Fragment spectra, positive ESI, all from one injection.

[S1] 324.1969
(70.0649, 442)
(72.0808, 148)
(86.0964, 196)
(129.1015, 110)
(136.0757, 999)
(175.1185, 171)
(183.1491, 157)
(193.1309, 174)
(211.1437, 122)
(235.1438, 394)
Fragments with one fitting formula: 86.0964 C5H12N+, 72.0808 C4H10N+, 70.0649 C4H8N+. Elutes at 88 s.

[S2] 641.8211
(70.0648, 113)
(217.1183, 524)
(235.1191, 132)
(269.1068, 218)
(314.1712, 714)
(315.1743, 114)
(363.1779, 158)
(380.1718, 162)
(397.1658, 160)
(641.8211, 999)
Fragments with one fitting formula: 70.0648 C4H8N+. Elutes at 157 s.

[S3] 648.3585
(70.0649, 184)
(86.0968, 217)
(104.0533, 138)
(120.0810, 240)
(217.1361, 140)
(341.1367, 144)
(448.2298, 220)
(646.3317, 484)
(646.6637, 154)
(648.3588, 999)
Fragments with one fitting formula: 120.0810 C8H10N+, 86.0968 C5H12N+, 70.0649 C4H8N+. Elutes at 249 s.

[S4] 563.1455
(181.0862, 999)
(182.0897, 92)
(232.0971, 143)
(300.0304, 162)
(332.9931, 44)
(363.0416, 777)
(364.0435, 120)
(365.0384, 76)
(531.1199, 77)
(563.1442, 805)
Ranked ion formulas (unconfirmed): C32H23N2O8+ (score 0.10, explains 96%). Elutes at 449 s.

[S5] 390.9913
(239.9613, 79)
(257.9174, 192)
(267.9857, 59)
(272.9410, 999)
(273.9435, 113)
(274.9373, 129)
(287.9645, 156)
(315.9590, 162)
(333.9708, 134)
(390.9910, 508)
Likely inorganic or metal-containing ion. Confidence 0.80. Elutes at 485 s.

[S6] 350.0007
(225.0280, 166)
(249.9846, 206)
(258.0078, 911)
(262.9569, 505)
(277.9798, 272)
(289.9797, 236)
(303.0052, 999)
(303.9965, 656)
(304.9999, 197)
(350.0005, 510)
Losses from the precursor: CH2O2 to 303.9965, C2H4O2 to 289.9797. Elutes at 503 s.

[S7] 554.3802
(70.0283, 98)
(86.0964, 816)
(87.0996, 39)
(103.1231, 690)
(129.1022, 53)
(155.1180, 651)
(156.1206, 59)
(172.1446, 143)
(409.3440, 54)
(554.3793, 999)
Fragments with one fitting formula: 155.1180 C8H15N2O+, 103.1231 C5H15N2+, 86.0964 C5H12N+, 70.0283 C3H4NO+. Ranked ion formulas (unconfirmed): C29H52N3O7+ (score 0.15, explains 90%). Elutes at 516 s.

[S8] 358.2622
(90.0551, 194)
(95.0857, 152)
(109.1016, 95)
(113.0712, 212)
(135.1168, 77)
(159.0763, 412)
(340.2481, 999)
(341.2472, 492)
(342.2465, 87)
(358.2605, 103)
Fragments with one fitting formula: 135.1168 C10H15+, 113.0712 C5H9N2O+, 109.1016 C8H13+, 95.0857 C7H11+, 90.0551 C3H8NO2+. Elutes at 546 s.

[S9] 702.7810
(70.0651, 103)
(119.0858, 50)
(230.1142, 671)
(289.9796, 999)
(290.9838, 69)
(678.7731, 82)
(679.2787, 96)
Fragments with one fitting formula: 119.0858 C9H11+, 70.0651 C4H8N+. Elutes at 574 s.

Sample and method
Organism: Burkholderia
Acquired on: impact
Preparation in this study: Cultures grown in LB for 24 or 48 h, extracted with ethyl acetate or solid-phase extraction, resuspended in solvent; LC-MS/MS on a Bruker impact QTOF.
Strain: Burkholderia cenocepacia J2315
Time: 48 h
Medium: LB
Extract: solid-phase extraction
Dataset: Burkholderia trimethoprim LB
